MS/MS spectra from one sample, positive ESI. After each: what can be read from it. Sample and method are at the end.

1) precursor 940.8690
287.2372 1
311.2366 1
591.5710 7 C39H75O3+
593.5865 24 C39H77O3+
594.5886 4
595.5932 5
597.4839 1
599.5015 7 C39H67O4+
603.5370 1
613.5529 1
617.5855 9 C41H77O3+
619.6014 18 C41H79O3+
623.5078 2
625.5178 5
633.5753 1
635.5991 2
637.5568 2
639.5721 1
641.5868 8 C43H77O3+
643.6013 46 C43H79O3+
645.6160 8 C43H81O3+
651.5286 1
653.5494 2
659.5966 2
665.5884 5
667.5997 7 C45H79O3+
669.6156 1
919.8166 1
921.8277 4
923.8404 26 C61H111O5+ loss of NH3
932.8002 1
932.8611 12
938.8270 86
938.9869 2
939.2625 1
940.8648 100 C61H114NO5+ (precursor)
Result: Ion formula probably C61H114NO5+. Likely class: Glycerolipids. RT = 672 s

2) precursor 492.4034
60.0837 3
102.1285 100
121.0298 2
149.0233 81 C8H5O3+
150.0277 2
167.0338 9 C8H7O4+
191.0714 2
209.0831 2
279.1593 4 C16H23O4+
363.1711 1
383.3301 2
383.3659 3
391.2851 12 C24H39O4+
419.2267 1
475.2940 3
492.4065 21 C30H54NO4+ (precursor)
Result: Ion formula probably C30H54NO4+. This scan alone may not settle the call. RT = 673 s

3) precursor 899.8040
253.2511 1
565.5525 5 C37H73O3+
577.5135 1
579.5329 50
591.5701 4
592.5704 1
594.5710 2
595.5823 1
602.5157 1
603.5177 1
607.5642 85
619.5931 1
621.5785 2
643.6017 1
847.8009 1
864.8370 2
876.8181 2
894.7435 2
894.8464 100
895.8071 13
899.8047 75 C56H108NaO6+ (precursor)
Result: Ion formula probably C56H108NaO6+. Likely class: Glycerolipids. RT = 674 s

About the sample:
Organism: Mus musculus
Material: plasma
Time: 10 months
Treatment: maternal control diet, no BPA
Study: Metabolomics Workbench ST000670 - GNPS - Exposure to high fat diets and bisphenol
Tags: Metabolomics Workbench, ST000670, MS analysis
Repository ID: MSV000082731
